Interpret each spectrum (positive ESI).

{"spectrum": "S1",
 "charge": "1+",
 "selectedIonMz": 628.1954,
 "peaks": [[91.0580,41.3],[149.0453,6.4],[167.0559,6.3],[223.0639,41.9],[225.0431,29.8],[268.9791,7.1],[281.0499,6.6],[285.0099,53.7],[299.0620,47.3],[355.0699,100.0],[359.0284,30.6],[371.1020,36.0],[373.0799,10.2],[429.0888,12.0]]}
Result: Likely siloxane background ion. (p = 0.95). Retention 7.6 min.

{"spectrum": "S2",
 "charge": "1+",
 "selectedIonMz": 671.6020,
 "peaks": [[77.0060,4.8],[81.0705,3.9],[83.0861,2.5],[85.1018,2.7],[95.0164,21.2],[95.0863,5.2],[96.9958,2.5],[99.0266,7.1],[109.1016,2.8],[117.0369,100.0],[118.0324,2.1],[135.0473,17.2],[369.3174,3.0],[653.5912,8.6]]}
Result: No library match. Candidate ion formulas, none certain: C41H83O4S+, score 0.17. Retention 7.6 min.

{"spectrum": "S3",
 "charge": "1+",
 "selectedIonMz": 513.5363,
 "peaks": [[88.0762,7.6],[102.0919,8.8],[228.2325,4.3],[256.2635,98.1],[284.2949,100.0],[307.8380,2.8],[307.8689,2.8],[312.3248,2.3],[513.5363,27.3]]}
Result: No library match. Candidate ion formulas, none certain: C32H69N2O2+, score 0.67. Top candidate: [M+H]+ of C32H68N2O2. Assuming C32H69N2O2+: peaks explained: 284.2949 C18H38NO+, 256.2635 C16H34NO+, 228.2325 C14H30NO+, 102.0919 C5H12NO+, 88.0762 C4H10NO+. Retention 6.8 min.

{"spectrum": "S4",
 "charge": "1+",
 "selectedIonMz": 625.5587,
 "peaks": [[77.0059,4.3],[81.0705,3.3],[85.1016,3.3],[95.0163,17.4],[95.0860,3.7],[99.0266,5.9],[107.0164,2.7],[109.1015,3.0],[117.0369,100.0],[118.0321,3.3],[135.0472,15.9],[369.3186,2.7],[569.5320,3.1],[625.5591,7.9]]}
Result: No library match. Candidate ion formulas, none certain: C39H77O3S+, score 0.13. Retention 7.4 min.

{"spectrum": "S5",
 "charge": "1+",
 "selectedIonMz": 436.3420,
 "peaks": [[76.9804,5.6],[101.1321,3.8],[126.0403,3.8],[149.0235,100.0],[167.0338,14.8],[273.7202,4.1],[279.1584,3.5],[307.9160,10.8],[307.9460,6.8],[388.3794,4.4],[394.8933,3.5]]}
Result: Likely formula C26H42O4 ([M+NH4]+, ion C26H46NO4+). Likely class: Benzene and substituted derivatives. This scan alone may not settle the call. (p = 0.83). Retention 7.8 min.
Peaks: 167.0338: C8H7O4+; 149.0235: C8H5O3+
Chance of each structure for C26H42O4 [M+NH4]+: 0.23 Diisononyl phthalate, CC(C)CCCCCCOC(=O)c1ccccc1C(=O)OCCCCCCC(C)C; 0.05 Octyl decyl phthalate, CCCCCCCCCCOC(=O)c1ccccc1C(=O)OCCCCCCCC; 0.05 Di(2,6-dimethyl-4-heptyl) phthalate, CC(C)CC(CC(C)C)OC(=O)c1ccccc1C(=O)OC(CC(C)C)CC(C)C; 0.67 other

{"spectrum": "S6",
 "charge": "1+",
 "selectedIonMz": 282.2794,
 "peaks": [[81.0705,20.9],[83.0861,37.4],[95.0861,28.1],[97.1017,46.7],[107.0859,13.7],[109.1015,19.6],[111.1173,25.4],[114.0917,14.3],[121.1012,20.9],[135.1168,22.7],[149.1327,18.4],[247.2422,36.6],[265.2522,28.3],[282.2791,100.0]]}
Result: Tentatively the lipid FA 18:1 amide (C18H35NO, [M+H]+). (p = 0.52). Retention 7.3 min.
Peaks: 282.2791: C18H36NO+ (precursor); 247.2422: C18H31+ (loss of H2O + NH3); 149.1327: C11H17+ (loss of C7H19NO); 135.1168: C10H15+ (loss of C8H21NO); 121.1012: C9H13+ (loss of C9H23NO); 114.0917: C6H12NO+ (loss of C12H24); 111.1173: C8H15+ (loss of C10H21NO); 109.1015: C8H13+ (loss of C10H23NO); 107.0859: C8H11+ (loss of C10H25NO); 97.1017: C7H13+ (loss of C11H23NO); 95.0861: C7H11+ (loss of C11H25NO); 83.0861: C6H11+ (loss of C12H25NO); 81.0705: C6H9+

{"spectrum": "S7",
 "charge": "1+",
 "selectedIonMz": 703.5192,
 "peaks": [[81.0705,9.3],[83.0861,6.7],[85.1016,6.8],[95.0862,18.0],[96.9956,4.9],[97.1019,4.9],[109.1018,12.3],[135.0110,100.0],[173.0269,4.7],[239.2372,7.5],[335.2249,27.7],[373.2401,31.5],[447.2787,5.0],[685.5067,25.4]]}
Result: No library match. Candidate ion formulas, none certain: C39H75O8S+, score 0.15; C41H72N2O5P+, score 0.12. Retention 7.3 min.

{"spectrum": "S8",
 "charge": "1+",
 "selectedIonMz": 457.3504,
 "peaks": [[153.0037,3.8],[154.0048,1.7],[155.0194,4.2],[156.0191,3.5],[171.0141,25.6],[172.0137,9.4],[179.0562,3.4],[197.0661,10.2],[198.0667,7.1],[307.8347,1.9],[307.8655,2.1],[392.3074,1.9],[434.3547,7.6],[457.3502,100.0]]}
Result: Tentative composition C24H50NaO6+. Another ion of the same compound would help confirm this. Retention 7.4 min.

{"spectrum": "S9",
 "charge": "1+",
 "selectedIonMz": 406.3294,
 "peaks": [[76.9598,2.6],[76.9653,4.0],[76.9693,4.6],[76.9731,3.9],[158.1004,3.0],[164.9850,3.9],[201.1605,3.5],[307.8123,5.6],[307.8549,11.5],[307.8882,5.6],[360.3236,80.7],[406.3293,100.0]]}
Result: Tentative composition C23H45NNaO3+. (p = 0.62). Retention 7.6 min.
Peaks: 406.3293: C23H45NNaO3+ (precursor); 360.3236: C22H43NNaO+ (loss of CH2O2)
Chance of each structure for C23H45NO3 [M+Na]+: 0.28 Serinolamide A, CCCCCCCCCCCCCC=CCCC(=O)N(C)C(CO)COC; 0.72 other

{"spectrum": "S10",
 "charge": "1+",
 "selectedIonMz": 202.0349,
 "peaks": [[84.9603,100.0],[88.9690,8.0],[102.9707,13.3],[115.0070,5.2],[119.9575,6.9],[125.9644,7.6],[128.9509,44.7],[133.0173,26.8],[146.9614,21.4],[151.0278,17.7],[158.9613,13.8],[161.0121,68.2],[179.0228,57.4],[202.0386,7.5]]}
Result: Likely inorganic or metal-containing ion. (p = 0.65). Retention 9.2 min.

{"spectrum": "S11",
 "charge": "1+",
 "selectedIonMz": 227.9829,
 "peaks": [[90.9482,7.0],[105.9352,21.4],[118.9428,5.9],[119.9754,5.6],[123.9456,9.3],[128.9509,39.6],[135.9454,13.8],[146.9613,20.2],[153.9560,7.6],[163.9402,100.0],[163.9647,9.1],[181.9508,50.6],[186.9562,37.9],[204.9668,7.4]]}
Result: Likely inorganic or metal-containing ion. (p = 0.80). Retention 9.4 min.

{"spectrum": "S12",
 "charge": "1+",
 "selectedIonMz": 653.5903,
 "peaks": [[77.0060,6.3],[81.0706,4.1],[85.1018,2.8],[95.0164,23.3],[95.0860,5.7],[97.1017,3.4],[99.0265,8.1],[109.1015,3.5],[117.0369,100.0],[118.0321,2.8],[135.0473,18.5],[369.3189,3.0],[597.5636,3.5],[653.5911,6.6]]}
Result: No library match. Candidate ion formulas, none certain: C41H81O3S+, score 0.10. Retention 7.6 min.

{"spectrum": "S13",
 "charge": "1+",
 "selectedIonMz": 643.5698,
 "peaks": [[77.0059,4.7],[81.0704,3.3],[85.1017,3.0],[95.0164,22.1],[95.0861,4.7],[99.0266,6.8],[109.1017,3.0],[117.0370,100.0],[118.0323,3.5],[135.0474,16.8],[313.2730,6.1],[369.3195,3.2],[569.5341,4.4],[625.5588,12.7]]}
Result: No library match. Candidate ion formulas, none certain: C39H79O4S+, score 0.19. Retention 7.3 min.

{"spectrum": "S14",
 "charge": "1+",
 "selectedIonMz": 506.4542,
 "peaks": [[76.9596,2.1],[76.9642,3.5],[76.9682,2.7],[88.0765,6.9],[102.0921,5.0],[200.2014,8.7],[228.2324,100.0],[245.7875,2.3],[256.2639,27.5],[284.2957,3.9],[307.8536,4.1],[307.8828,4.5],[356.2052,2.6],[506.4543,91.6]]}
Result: Tentative composition C30H61NNaO3+. Another ion of the same compound would help confirm this. (p = 0.74). Retention 6.8 min.
Peaks: 506.4543: C30H61NNaO3+ (precursor); 256.2639: C16H34NO+; 228.2324: C14H30NO+; 200.2014: C12H26NO+; 102.0921: C5H12NO+; 88.0765: C4H10NO+

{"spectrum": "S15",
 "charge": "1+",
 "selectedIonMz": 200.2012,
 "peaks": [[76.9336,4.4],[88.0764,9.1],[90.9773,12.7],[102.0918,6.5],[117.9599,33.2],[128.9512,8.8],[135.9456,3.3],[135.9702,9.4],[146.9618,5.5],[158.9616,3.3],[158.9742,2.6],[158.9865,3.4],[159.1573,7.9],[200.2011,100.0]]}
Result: Ion formula C12H26NO+; adduct and structure open. Retention 6.7 min.

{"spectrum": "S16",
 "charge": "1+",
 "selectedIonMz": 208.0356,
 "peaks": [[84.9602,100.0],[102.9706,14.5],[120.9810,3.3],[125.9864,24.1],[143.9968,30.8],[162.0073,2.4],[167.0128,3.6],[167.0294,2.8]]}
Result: Likely inorganic or metal-containing ion. (p = 0.65). Retention 9.2 min.

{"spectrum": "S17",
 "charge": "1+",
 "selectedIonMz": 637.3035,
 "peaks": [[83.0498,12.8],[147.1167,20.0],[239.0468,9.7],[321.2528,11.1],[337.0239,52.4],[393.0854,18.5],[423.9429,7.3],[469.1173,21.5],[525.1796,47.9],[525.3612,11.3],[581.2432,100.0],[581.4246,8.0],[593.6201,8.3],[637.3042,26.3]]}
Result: [M+H]+ of C33H50O8P2; best candidate, uncertain: CC(C)(C)c1ccc(OP2(=O)OCC3(CO2)COP(=O)(Oc2ccc(C(C)(C)C)cc2C(C)(C)C)OC3)c(C(C)(C)C)c1. (p = 0.63). Retention 7.2 min.
Peaks: 637.3042: C33H51O8P2+ (precursor); 581.2432: C29H43O8P2+ (loss of C4H8); 525.3612: C33H49O5+ (loss of H2O3P2); 469.1173: C21H27O8P2+ (loss of C12H24); 337.0239: C11H15O8P2+; 239.0468: C11H12O4P+; 147.1167: C11H15+; 83.0498: C5H7O+
Chance of each structure for C33H50O8P2 [M+H]+: 0.63 CC(C)(C)c1ccc(OP2(=O)OCC3(CO2)COP(=O)(Oc2ccc(C(C)(C)C)cc2C(C)(C)C)OC3)c(C(C)(C)C)c1; 0.37 other

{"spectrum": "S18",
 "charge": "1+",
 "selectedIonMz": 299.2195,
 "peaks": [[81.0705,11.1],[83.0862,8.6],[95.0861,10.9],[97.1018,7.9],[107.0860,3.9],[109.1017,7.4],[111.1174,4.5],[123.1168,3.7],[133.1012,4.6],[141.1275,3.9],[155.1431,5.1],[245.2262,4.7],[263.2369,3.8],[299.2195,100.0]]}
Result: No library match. Candidate ion formulas, none certain: C15H32NaO4+, score 0.10. Retention 6.7 min.

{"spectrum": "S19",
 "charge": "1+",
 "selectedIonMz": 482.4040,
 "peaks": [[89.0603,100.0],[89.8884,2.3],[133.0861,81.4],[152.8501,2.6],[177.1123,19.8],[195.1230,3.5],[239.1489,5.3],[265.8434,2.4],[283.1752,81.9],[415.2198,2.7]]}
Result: Likely formula C25H52O7 ([M+NH4]+, ion C25H56NO7+). Likely class: Organooxygen compounds. (p = 0.88). Retention 7.2 min.
Peaks: 283.1752: C12H27O7+ (loss of C13H29N); 239.1489: C10H23O6+
Chance of each structure for C25H52O7 [M+NH4]+: 0.27 CCCCCCCCCCCCCOCCOCCOCCOCCOCCOCCO; 0.08 CCCCCCCCCCCC(C)OCCOCCOCCOCCOCCOCCO (in silico); 0.65 other

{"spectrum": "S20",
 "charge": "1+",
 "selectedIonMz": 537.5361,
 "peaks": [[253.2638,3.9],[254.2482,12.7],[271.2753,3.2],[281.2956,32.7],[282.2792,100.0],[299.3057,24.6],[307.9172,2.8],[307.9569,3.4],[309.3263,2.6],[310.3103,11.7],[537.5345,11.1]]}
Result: Tentatively N-[2-(hexadecanoylamino)ethyl]hexadecanamide, CCCCCCCCCCCCCCCC(=O)NCCNC(=O)CCCCCCCCCCCCCCC or a related isomer (C34H68N2O2, [M+H]+). Likely class: Fatty Acyls. (p = 0.57). Retention 8.0 min.
Peaks: 537.5345: C34H69N2O2+ (precursor); 310.3103: C20H40NO+; 299.3057: C18H39N2O+; 282.2792: C18H36NO+; 281.2956: C18H37N2+; 254.2482: C16H32NO+
Chance of each structure for C34H68N2O2 [M+H]+: 0.57 N-[2-(hexadecanoylamino)ethyl]hexadecanamide, CCCCCCCCCCCCCCCC(=O)NCCNC(=O)CCCCCCCCCCCCCCC; 0.04 CCCCCCCCCCCCCCCCCC(=O)NCCNC(=O)CCCCCCCCCCCCC (in silico); 0.39 other

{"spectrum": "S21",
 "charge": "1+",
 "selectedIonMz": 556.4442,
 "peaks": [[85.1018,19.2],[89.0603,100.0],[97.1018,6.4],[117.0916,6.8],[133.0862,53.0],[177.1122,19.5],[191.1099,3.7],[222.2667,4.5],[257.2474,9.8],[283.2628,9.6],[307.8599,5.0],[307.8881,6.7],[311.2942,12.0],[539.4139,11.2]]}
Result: Tentatively Octaethylene glycol monododecyl ether, CCCCCCCCCCCCOCCOCCOCCOCCOCCOCCOCCOCCO or a related isomer (C28H58O9, [M+NH4]+). Likely class: Organooxygen compounds. (p = 0.56). Retention 7.1 min.
Peaks: 257.2474: C16H33O2+; 177.1122: C8H17O4+; 133.0862: C6H13O3+; 117.0916: C6H13O2+; 97.1018: C7H13+; 89.0603: C4H9O2+; 85.1018: C6H13+
Chance of each structure for C28H58O9 [M+NH4]+: 0.56 Octaethylene glycol monododecyl ether, CCCCCCCCCCCCOCCOCCOCCOCCOCCOCCOCCOCCO; 0.44 other

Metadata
Source: Pseudomonas sp.
Instrument: Q-Exactive
Strain: SVMP4
Project: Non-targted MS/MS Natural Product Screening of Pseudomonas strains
